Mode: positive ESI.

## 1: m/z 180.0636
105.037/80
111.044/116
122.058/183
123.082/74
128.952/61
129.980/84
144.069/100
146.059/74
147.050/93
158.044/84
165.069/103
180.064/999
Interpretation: Tentative composition C7H11NNaO3+. Another ion of the same compound would help confirm this. Retention 37 s.

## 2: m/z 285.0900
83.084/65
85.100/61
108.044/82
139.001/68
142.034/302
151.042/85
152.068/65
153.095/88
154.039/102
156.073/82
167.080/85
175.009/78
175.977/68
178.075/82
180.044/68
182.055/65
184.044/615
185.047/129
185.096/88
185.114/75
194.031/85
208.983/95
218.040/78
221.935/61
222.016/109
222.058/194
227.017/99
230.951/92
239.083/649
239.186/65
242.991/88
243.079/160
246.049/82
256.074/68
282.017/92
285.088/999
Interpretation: Precursor loses C2H2O to 243.079, CH2O2 to 239.083. Likely formula C12H16N2O4S ([M+H]+, ion C12H17N2O4S+). Likely class: Carboxylic acids and derivatives. This scan alone may not settle the call. Estimated probability 0.87. Retention 40 s.
Candidates for C12H16N2O4S [M+H]+, with the chance of each: CC(=O)Nc1ccc(O)c(SCCC(N)C(=O)O)c1 (in silico): 0.16; not listed: 0.84

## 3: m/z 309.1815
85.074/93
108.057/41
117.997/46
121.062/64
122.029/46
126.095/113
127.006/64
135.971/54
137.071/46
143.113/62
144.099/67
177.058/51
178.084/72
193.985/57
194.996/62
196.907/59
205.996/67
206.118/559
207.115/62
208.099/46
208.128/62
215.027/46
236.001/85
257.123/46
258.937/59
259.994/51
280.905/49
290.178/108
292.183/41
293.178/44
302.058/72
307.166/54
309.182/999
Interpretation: Fragments: 207.115 C11H15N2O2+, 206.118 C12H16NO2+, 137.071 C7H9N2O+. Likely formula C16H24N2O4 ([M+H]+, ion C16H25N2O4+). Retention 62 s.

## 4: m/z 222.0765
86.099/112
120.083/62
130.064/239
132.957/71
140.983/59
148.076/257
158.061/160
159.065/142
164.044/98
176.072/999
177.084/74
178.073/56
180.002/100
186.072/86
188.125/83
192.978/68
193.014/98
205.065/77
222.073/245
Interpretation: Precursor loses CH2O2 to 176.072, CH2O2 + H2O to 158.061, C2H2O3 to 148.076. Peaks explained: 176.072 C10H10NO2+, 158.061 C10H8NO+, 148.076 C9H10NO+, 130.064 C9H8N+. Likely formula C11H11NO4 ([M+H]+, ion C11H12NO4+). Estimated probability 0.83. Retention 124 s.

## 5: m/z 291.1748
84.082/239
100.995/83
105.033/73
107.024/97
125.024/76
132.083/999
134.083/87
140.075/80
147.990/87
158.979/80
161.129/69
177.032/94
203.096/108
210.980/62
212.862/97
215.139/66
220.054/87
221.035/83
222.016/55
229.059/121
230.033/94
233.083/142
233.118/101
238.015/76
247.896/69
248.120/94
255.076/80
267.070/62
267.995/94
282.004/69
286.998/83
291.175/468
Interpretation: Small ions: 84.082 C5H10N+. Often a marker: 84.082 (lysine or pipecolate immonium); isomers are possible. Tentative formulas, best first: C13H27N2O3S+ 0.12. Retention 127 s.

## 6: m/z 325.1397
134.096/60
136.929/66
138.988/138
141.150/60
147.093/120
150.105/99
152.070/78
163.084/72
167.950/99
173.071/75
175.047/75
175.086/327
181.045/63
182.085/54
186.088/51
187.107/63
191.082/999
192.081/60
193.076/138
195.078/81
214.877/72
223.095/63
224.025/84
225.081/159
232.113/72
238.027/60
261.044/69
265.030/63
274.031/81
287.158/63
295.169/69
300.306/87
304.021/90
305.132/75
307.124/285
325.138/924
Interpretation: Assigned ions: 193.076 C13H9N2+, 191.082 C10H11N2O2+, 175.086 C10H11N2O+, 147.093 C9H11N2+. Tentative composition C15H21N2O6+. Estimated probability 0.57. Retention 135 s.
Candidates for C15H20N2O6 [M+H]+, with the chance of each: Quinoxalinedione + 2Methyl +, Cc1cc2[nH]c(=O)c(=O)n(CC(O)C(O)C(O)CO)c2cc1C: 0.44; Cc1cc2[nH]c(=O)c(=O)n(C(O)C(O)C(O)CCO)c2cc1C (in silico): 0.03; not listed: 0.53

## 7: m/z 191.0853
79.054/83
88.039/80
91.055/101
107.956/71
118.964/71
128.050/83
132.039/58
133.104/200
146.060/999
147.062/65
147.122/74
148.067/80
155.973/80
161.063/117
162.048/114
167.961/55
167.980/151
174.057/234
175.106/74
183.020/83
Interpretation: Small ions: 91.055 C7H7+, 88.039 C3H6NO2+. Retention 136 s.

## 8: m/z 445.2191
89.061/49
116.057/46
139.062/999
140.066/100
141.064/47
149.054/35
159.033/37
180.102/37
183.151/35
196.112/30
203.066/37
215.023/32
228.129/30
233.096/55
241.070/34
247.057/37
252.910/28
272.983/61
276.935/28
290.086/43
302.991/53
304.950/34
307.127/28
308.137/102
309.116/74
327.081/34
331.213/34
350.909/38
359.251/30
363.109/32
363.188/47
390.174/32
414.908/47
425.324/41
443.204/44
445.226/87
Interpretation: No annotation. Retention 141 s.

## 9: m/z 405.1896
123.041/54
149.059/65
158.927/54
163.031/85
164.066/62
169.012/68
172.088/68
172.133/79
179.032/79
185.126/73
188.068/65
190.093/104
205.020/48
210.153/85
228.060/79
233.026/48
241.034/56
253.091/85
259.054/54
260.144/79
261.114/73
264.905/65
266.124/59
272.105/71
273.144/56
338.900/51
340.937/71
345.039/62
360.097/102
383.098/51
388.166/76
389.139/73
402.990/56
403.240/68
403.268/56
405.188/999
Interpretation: Composition C20H30NaO7+; not identified further. Another ion of the same compound would help confirm this. Retention 151 s.

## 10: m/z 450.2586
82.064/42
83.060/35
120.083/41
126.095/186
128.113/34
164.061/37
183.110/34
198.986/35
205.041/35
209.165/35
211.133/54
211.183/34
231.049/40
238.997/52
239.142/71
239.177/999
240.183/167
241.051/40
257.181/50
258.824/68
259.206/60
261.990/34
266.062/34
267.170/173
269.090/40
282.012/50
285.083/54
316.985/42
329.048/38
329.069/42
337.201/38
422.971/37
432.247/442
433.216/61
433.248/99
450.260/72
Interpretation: Precursor loses H2O to 432.247. Tentative formulas, best first: C23H36N3O6+ 0.25; C21H37N3NaO6+ 0.18. Retention 161 s.

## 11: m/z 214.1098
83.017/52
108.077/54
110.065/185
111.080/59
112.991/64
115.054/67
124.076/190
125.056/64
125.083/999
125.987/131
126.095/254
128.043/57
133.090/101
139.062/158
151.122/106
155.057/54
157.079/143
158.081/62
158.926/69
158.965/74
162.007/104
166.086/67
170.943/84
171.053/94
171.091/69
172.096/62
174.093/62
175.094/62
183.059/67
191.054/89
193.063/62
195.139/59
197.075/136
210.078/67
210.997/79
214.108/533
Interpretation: Not annotated. Retention 178 s.

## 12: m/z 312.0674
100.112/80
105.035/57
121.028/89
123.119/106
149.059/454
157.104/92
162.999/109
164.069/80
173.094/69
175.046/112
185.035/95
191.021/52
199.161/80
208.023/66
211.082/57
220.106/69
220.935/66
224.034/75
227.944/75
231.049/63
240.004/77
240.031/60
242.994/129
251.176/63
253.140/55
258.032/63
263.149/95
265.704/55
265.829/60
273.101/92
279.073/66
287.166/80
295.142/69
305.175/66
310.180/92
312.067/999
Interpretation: Composition C15H15NNaO3S+; not identified further. Another ion of the same compound would help confirm this. Retention 186 s.

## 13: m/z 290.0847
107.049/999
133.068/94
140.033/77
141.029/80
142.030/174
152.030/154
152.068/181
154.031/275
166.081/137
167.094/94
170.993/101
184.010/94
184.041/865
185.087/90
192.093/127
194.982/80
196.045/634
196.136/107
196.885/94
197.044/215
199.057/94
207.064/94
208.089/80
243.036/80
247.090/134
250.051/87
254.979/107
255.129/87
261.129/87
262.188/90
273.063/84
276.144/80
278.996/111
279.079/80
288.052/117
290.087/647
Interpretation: Fragments: 154.031 C7H8NOS+, 107.049 C7H7O+. Tentative composition C15H16NO3S+. Retention 187 s.

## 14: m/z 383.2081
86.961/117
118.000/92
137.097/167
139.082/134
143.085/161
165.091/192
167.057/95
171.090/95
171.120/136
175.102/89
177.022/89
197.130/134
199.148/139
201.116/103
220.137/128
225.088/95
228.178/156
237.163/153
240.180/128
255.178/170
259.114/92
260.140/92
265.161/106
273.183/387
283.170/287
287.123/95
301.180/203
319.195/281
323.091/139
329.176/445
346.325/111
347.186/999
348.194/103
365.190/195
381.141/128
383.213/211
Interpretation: Precursor loses 2 H2O to 347.186, 3 H2O to 329.176. Small ions: 143.085 C11H11+, 137.097 C9H13O+. Retention 187 s.

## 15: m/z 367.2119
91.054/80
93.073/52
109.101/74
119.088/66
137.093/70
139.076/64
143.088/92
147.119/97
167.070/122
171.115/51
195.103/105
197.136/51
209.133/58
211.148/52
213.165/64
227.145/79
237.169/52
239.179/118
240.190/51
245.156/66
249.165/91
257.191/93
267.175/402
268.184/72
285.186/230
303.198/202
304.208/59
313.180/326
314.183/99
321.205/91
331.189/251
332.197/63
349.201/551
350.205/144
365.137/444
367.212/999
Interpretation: Precursor loses H2O to 349.201, 2 H2O to 331.189, CH2O2 to 321.205, 3 H2O to 313.180. Fragment formulas: 349.201 C20H29O5+, 331.189 C20H27O4+, 313.180 C20H25O3+, 285.186 C19H25O2+, 267.175 C19H23O+, 167.070 C9H11O3+. Likely formula C20H30O6 ([M+H]+, ion C20H31O6+). Estimated probability 0.82. Retention 190 s.
Candidates for C20H30O6 [M+H]+, with the chance of each: CC1C(=O)C23CC1CCC2(O)C1(C)CCCC(C)(C(=O)O)C1C(O)C3O: 0.06; CC1(C(=O)O)CCCC2(C)C1CCC13CC(CC(O)C12)C(O)(CO)C3=O: 0.05; Chaparrolide, CC1CC(O)C(O)C2(C)C1CC1OC(=O)CC3C(C)C(O)C(=O)C2C13C: 0.04; not listed: 0.85

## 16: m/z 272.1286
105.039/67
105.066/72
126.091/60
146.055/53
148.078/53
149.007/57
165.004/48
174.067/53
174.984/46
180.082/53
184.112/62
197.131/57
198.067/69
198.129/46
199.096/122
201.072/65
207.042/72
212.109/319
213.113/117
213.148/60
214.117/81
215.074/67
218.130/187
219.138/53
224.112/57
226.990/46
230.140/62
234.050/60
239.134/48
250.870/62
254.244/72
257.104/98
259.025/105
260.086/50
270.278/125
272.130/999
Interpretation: Precursor loses C2H4O2 to 212.109, C2H2O3 to 198.129. Assigned ions: 212.109 C14H14NO+, 198.129 C14H16N+, 197.131 C15H17+, 184.112 C13H14N+, 180.082 C13H10N+, 126.091 C7H12NO+. Likely formula C16H17NO3 ([M+H]+, ion C16H18NO3+). Retention 227 s.

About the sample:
Species: Homo sapiens
MS platform: impact
Clinical group: healthy
Method: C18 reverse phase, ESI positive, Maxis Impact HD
Extract: ethanol-water (9:1)
Time: day 24
Material: feces
Study: Malawi Legume Study
